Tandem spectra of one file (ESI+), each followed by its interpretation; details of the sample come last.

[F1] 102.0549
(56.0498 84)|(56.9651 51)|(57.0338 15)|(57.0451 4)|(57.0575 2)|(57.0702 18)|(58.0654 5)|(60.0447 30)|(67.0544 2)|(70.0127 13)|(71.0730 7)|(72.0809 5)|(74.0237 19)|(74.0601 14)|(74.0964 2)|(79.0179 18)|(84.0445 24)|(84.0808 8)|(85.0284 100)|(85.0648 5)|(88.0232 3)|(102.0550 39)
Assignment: C4H8NO2+; most likely C4H7NO2 as [M+H]+. No structure assigned. (p = 0.78). Elutes at 146 s.
Peak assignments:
  56.0498 C3H6N+ (CH2O2 lost)
  57.0338 C3H5O+ (CH3NO lost)
  58.0654 C3H8N+ (CO2 lost)
  60.0447 C2H6NO+ (C2H2O lost)
  74.0237 C2H4NO2+ (C2H4 lost)
  74.0601 C3H8NO+ (CO lost)
  84.0445 C4H6NO+ (H2O lost)
  85.0284 C4H5O2+ (NH3 lost)
  102.0550 C4H8NO2+ precursor

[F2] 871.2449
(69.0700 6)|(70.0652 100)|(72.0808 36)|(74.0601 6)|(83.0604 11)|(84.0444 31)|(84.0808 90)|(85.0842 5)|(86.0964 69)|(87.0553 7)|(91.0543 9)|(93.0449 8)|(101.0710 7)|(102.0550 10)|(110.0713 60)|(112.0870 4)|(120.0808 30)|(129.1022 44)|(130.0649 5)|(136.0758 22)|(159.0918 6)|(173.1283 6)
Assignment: Fragments with one fitting formula: 173.1283 C8H17N2O2+, 159.0918 C10H11N2+, 136.0758 C8H10NO+, 130.0649 C9H8N+, 129.1022 C6H13N2O+, 120.0808 C8H10N+, 110.0713 C5H8N3+, 102.0550 C4H8NO2+, 101.0710 C4H9N2O+, 93.0449 C5H5N2+, 91.0543 C7H7+, 87.0553 C3H7N2O+, 86.0964 C5H12N+, 84.0808 C5H10N+, 84.0444 C4H6NO+, 83.0604 C4H7N2+, 74.0601 C3H8NO+, 72.0808 C4H10N+, 70.0652 C4H8N+, 69.0700 C5H9+. Possible markers: 136.0758 (tyrosine immonium), 120.0808 (phenylalanine immonium), 110.0713 (histidine immonium). Elutes at 365 s.

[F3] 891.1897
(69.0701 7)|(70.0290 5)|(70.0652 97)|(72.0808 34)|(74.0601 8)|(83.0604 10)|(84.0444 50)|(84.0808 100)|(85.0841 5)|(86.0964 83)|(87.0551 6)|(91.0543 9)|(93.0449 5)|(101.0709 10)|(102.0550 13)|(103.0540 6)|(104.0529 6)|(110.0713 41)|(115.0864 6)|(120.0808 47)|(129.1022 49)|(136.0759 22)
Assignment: Fragments with one fitting formula: 136.0759 C8H10NO+, 129.1022 C6H13N2O+, 120.0808 C8H10N+, 115.0864 C5H11N2O+, 110.0713 C5H8N3+, 103.0540 C8H7+, 102.0550 C4H8NO2+, 101.0709 C4H9N2O+, 93.0449 C5H5N2+, 91.0543 C7H7+, 87.0551 C3H7N2O+, 86.0964 C5H12N+, 84.0808 C5H10N+, 84.0444 C4H6NO+, 83.0604 C4H7N2+, 74.0601 C3H8NO+, 72.0808 C4H10N+, 70.0652 C4H8N+, 70.0290 C3H4NO+, 69.0701 C5H9+. Possible markers: 136.0759 (tyrosine immonium), 120.0808 (phenylalanine immonium), 110.0713 (histidine immonium). Elutes at 356 s.

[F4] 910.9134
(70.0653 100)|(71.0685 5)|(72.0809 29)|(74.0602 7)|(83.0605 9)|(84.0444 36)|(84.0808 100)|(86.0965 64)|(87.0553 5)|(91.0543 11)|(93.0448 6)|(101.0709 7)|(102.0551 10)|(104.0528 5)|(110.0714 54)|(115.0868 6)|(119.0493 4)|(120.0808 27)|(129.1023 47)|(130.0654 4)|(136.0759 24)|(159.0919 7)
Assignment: Fragments with one fitting formula: 159.0919 C10H11N2+, 136.0759 C8H10NO+, 129.1023 C6H13N2O+, 120.0808 C8H10N+, 115.0868 C5H11N2O+, 110.0714 C5H8N3+, 102.0551 C4H8NO2+, 101.0709 C4H9N2O+, 93.0448 C5H5N2+, 91.0543 C7H7+, 87.0553 C3H7N2O+, 86.0965 C5H12N+, 84.0808 C5H10N+, 84.0444 C4H6NO+, 83.0605 C4H7N2+, 74.0602 C3H8NO+, 72.0809 C4H10N+, 70.0653 C4H8N+. Possible markers: 136.0759 (tyrosine immonium), 120.0808 (phenylalanine immonium), 110.0714 (histidine immonium). Elutes at 369 s.

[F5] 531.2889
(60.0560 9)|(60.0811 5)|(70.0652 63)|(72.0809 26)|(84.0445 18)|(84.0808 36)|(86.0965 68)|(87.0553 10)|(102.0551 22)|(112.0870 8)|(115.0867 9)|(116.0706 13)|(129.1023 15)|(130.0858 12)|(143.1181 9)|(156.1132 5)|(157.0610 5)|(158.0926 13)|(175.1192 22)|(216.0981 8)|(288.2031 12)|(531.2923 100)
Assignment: Fragments with one fitting formula: 158.0926 C6H12N3O2+, 157.0610 C6H9N2O3+, 156.1132 C7H14N3O+, 143.1181 C7H15N2O+, 129.1023 C6H13N2O+, 116.0706 C5H10NO2+, 115.0867 C5H11N2O+, 112.0870 C5H10N3+, 102.0551 C4H8NO2+, 87.0553 C3H7N2O+, 86.0965 C5H12N+, 84.0808 C5H10N+, 84.0445 C4H6NO+, 72.0809 C4H10N+, 70.0652 C4H8N+, 60.0811 C3H10N+. Possible markers: 86.0965 (leucine or isoleucine immonium), 84.0808 (lysine or pipecolate immonium), 84.0445 (glutamate or glutamine fragment). Elutes at 33 s.

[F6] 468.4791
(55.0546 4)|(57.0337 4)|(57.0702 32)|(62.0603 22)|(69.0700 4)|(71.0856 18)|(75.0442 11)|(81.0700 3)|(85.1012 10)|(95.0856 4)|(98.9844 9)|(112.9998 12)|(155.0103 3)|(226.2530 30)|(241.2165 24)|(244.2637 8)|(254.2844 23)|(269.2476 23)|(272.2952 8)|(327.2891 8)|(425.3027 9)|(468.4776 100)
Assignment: Fragments with one fitting formula: 95.0856 C7H11+, 85.1012 C6H13+, 81.0700 C6H9+, 75.0442 C3H7O2+, 71.0856 C5H11+, 69.0700 C5H9+, 62.0603 C2H8NO+, 57.0702 C4H9+, 57.0337 C3H5O+, 55.0546 C4H7+. Tentative formulas, best first: C30H62NO2+ (score 0.31, explains 79%). Elutes at 212 s.

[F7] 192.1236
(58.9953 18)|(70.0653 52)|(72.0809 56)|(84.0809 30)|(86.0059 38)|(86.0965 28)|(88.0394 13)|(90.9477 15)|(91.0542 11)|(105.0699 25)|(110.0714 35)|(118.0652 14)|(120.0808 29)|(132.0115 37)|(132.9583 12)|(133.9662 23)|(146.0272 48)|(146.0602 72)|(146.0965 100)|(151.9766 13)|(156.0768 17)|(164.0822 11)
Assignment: Tentative composition C8H18NO4+. This ion alone may not settle the call. Much of the strong signal is not assigned to this ion. Elutes at 47 s.

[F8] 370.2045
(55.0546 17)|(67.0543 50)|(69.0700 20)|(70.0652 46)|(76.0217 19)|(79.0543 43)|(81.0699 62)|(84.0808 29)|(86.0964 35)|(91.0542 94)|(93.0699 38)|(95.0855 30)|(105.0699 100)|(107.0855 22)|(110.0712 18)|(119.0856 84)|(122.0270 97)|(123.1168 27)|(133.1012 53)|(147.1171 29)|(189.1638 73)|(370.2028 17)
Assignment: C19H32NO4S+; most likely C19H31NO4S as [M+H]+. No structure assigned. (p = 0.90). Elutes at 161 s.
Ranked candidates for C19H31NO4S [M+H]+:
  14% CCCCCCCC=CC=CC=CC(CC(=O)O)SCC(N)C(=O)O (in silico)
  86% not listed
Peak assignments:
  55.0546 C4H7+
  67.0543 C5H7+
  69.0700 C5H9+
  70.0652 C4H8N+
  76.0217 C2H6NS+
  79.0543 C6H7+
  81.0699 C6H9+
  84.0808 C5H10N+
  86.0964 C5H12N+
  91.0542 C7H7+
  93.0699 C7H9+
  95.0855 C7H11+
  105.0699 C8H9+
  107.0855 C8H11+
  119.0856 C9H11+
  122.0270 C3H8NO2S+
  123.1168 C9H15+
  133.1012 C10H13+
  147.1171 C11H15+
  189.1638 C14H21+
  370.2028 C19H32NO4S+ precursor

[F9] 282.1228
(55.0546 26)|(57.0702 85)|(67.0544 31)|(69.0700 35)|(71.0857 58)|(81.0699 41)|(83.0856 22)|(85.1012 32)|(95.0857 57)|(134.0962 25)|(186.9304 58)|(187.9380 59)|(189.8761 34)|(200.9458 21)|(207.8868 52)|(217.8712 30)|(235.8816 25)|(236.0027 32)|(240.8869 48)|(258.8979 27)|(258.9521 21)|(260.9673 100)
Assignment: Fragments with one fitting formula: 134.0962 C9H12N+, 95.0857 C7H11+, 85.1012 C6H13+, 83.0856 C6H11+, 81.0699 C6H9+, 71.0857 C5H11+, 69.0700 C5H9+, 67.0544 C5H7+, 57.0702 C4H9+, 55.0546 C4H7+. Elutes at 343 s.

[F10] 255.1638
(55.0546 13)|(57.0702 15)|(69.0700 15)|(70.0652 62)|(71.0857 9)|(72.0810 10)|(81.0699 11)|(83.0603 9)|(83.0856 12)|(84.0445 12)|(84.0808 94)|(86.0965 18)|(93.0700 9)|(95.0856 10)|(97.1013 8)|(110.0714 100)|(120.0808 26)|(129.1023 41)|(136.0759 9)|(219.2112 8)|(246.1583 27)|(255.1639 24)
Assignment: Fragments with one fitting formula: 120.0808 C8H10N+, 110.0714 C5H8N3+, 97.1013 C7H13+, 95.0856 C7H11+, 93.0700 C7H9+, 86.0965 C5H12N+, 84.0808 C5H10N+, 83.0856 C6H11+, 83.0603 C4H7N2+, 81.0699 C6H9+, 72.0810 C4H10N+, 71.0857 C5H11+, 70.0652 C4H8N+, 69.0700 C5H9+, 57.0702 C4H9+, 55.0546 C4H7+. Possible markers: 120.0808 (phenylalanine immonium), 110.0714 (histidine immonium), 86.0965 (leucine or isoleucine immonium). Elutes at 73 s.

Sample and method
Source: Mus musculus
Instrument: Q Exactive
Sample: method: C8 reverse phase, positive mode, Q Exactive ddMS2; material: small intestine tissue; distance from anus: 25 cm; health: Chagas disease; setting: jejunum; time: 89 days post infection; treatment: Trypanosoma cruzi infection
Dataset: Mice GIMap Small-Intestine Positive
